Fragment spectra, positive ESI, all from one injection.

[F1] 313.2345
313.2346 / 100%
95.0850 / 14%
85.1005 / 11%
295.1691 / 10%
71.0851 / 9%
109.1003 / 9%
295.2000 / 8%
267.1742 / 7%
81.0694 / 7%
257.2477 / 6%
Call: Ion formula C16H34NaO4+; adduct and structure open. Another ion of the same compound would help confirm this. Retention time: 9.5 min.

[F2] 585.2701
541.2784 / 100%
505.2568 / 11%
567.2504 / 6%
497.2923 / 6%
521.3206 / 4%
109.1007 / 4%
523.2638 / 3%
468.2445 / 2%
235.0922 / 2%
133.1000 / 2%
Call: Ion C33H37N4O6+, likely [M+H]+ of C33H36N4O6; structure open. A better scan would help confirm this. Retention time: 9.5 min.
Peaks: m/z 541.2784 C32H37N4O4+

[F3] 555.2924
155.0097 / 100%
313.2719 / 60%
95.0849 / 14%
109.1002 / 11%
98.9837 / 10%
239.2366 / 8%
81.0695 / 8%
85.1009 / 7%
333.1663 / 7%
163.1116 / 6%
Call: Probably LPI 16:0, C25H49O12P, as [M+H-H2O]+. Retention time: 9.5 min.
Peaks: m/z 333.1663 C12H30O8P+; m/z 313.2719 C19H37O3+; m/z 239.2366 C16H31O+; m/z 163.1116 C11H15O+; m/z 155.0097 C3H8O5P+; m/z 109.1002 C8H13+; m/z 98.9837 H4O4P+; m/z 95.0849 C7H11+; m/z 85.1009 C6H13+; m/z 81.0695 C6H9+

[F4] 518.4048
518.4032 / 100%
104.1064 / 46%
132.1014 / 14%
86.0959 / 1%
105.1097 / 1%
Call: Tentatively LDGCC 18:0, CCCCCCCCCCCCCCCCCC(=O)OCC(O)COC(OCC[N+](C)(C)C)C(=O)[O-] or a related isomer (C28H55NO7, [M+H]+). Retention time: 9.6 min.
Chance of each structure for C28H55NO7 [M+H]+: LDGCC 18:0, CCCCCCCCCCCCCCCCCC(=O)OCC(O)COC(OCC[N+](C)(C)C)C(=O)[O-], p=61%; not listed, p=39%
Peaks: m/z 518.4032 precursor; m/z 132.1014 C6H14NO2+; m/z 104.1064 C5H14NO+

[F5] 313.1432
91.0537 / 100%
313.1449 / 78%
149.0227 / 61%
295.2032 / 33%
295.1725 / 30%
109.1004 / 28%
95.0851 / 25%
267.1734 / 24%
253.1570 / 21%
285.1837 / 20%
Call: Tentatively Benzyl butyl phthalate, CCCCOC(=O)c1ccccc1C(=O)OCc1ccccc1 or a related isomer (C19H20O4, [M+H]+). Retention time: 9.7 min.
Chance of each structure for C19H20O4 [M+H]+: Benzyl butyl phthalate, CCCCOC(=O)c1ccccc1C(=O)OCc1ccccc1, p=58%; not listed, p=42%
Peaks: m/z 313.1449 precursor; m/z 149.0227 C8H5O3+; m/z 109.1004 C8H13+; m/z 95.0851 C7H11+; m/z 91.0537 C7H7+

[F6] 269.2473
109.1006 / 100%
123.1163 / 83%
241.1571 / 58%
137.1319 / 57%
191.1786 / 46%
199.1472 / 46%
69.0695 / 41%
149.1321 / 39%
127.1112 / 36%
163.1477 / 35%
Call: Ion C17H33O2+, likely [M+H]+ of C17H32O2; structure open. Retention time: 9.7 min.
Chance of each structure for C17H32O2 [M+H]+: CC(O)CC1C(C)(O)CCC2C(C)(C)CCCC21C, p=12%; CC1CC(C)(C)C2CCC(C)(O)C(CCO)C2(C)C1, p=3%; not listed, p=85%
Peaks: m/z 191.1786 C14H23+; m/z 137.1319 C10H17+; m/z 127.1112 C8H15O+; m/z 123.1163 C9H15+; m/z 109.1006 C8H13+; m/z 69.0695 C5H9+

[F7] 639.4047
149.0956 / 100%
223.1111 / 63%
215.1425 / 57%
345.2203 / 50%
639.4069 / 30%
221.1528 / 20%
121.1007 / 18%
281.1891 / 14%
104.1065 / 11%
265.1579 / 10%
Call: Tentative composition C42H55O5+. Retention time: 9.7 min.
Peaks: m/z 639.4069 precursor; m/z 345.2203 C25H29O+; m/z 281.1891 C20H25O+; m/z 265.1579 C19H21O+; m/z 223.1111 C16H15O+; m/z 221.1528 C14H21O2+; m/z 215.1425 C15H19O+; m/z 149.0956 C10H13O+; m/z 121.1007 C9H13+

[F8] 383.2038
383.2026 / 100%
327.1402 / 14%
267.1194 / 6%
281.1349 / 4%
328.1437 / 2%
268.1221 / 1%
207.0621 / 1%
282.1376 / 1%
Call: [M+Na]+ of C18H32O7, probably Tributyl citrate, CCCCOC(=O)CC(O)(CC(=O)OCCCC)C(=O)OCCCC. Likely class: Carboxylic acids and derivatives. Retention time: 9.7 min.
Chance of each structure for C18H32O7 [M+Na]+: Tributyl citrate, CCCCOC(=O)CC(O)(CC(=O)OCCCC)C(=O)OCCCC, p=86%; tris(2-methylpropyl) 2-hydroxypropane-1,2,3-tricarboxylate, CC(C)COC(=O)CC(O)(CC(=O)OCC(C)C)C(=O)OCC(C)C, p=6%; not listed, p=8%
Peaks: m/z 383.2026 precursor; m/z 327.1402 C14H24NaO7+; m/z 281.1349 C13H22NaO5+; m/z 267.1194 C12H20NaO5+; m/z 207.0621 C9H12NaO4+

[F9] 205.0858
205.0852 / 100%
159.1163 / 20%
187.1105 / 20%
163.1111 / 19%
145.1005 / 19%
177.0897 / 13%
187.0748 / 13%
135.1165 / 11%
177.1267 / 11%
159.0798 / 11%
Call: Tentative composition C12H13O3+. Possibly formed in the source. Retention time: 9.7 min.

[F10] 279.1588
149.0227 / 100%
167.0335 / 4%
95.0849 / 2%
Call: Ion C16H23O4+, likely [M+H]+ of C16H22O4; structure open. Likely class: Benzene and substituted derivatives. Retention time: 9.7 min.
Chance of each structure for C16H22O4 [M+H]+: Dibutyl phthalate, CCCCOC(=O)c1ccccc1C(=O)OCCCC, p=30%; Diisobutyl phthalate, CC(C)COC(=O)c1ccccc1C(=O)OCC(C)C, p=17%; not listed, p=53%
Peaks: m/z 149.0227 C8H5O3+

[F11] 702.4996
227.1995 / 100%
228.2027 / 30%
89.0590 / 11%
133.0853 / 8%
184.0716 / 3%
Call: Likely CCCCCCCCCCCC(=O)OCCOCCOCCOCCOCCOCCOCCOCCOCCOCCOCCO or a close isomer (C34H68O13, [M+NH4]+). Likely class: Fatty Acyls. Retention time: 9.7 min.
Chance of each structure for C34H68O13 [M+NH4]+: CCCCCCCCCCCC(=O)OCCOCCOCCOCCOCCOCCOCCOCCOCCOCCOCCO, p=74%; not listed, p=26%
Peaks: m/z 227.1995 C14H27O2+; m/z 133.0853 C6H13O3+; m/z 89.0590 C4H9O2+

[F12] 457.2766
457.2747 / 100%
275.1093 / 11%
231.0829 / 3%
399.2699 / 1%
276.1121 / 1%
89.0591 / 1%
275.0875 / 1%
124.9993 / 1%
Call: Likely CCCCCCCCCCCC(=O)OCCOCCOCCOCCOCC(=O)O or a close isomer (C22H42O8, [M+Na]+). Likely class: Carboxylic acids and derivatives. Retention time: 9.8 min.
Chance of each structure for C22H42O8 [M+Na]+: CCCCCCCCCCCC(=O)OCCOCCOCCOCCOCC(=O)O, p=70%; not listed, p=30%
Peaks: m/z 457.2747 precursor; m/z 399.2699 C20H40NaO6+; m/z 275.1093 C10H20NaO7+; m/z 231.0829 C8H16NaO6+; m/z 89.0591 C4H9O2+

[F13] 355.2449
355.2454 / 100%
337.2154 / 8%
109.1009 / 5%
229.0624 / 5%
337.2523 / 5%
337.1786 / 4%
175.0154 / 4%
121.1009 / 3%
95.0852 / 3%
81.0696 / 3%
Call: Small ions: 121.1009 C9H13+, 109.1009 C8H13+, 95.0852 C7H11+, 81.0696 C6H9+. Retention time: 9.8 min.

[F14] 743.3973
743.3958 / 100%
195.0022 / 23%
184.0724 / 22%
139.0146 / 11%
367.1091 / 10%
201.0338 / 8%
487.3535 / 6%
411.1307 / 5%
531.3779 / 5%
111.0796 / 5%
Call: Small ions: 111.0796 C7H11O+. Retention time: 9.9 min.

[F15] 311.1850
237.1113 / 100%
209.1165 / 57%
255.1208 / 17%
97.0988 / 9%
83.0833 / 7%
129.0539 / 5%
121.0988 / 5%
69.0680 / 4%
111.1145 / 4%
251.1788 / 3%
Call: Tentative composition C17H27O5+. A better scan would help confirm this. Retention time: 10.0 min.
Peaks: m/z 255.1208 C13H19O5+; m/z 237.1113 C13H17O4+; m/z 209.1165 C12H17O3+; m/z 129.0539 C6H9O3+

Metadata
Source given for the study: environmental samples
Mass spectrometer: LTQ Orbitrap Elite
Preparation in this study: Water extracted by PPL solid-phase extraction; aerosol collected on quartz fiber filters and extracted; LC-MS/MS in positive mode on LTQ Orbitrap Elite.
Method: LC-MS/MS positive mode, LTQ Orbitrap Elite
Material: seawater or river water
Latitude and longitude as deposited: 32.63 N, 117.14 W
Extract: PPL solid-phase extraction
Setting: surf zone
Data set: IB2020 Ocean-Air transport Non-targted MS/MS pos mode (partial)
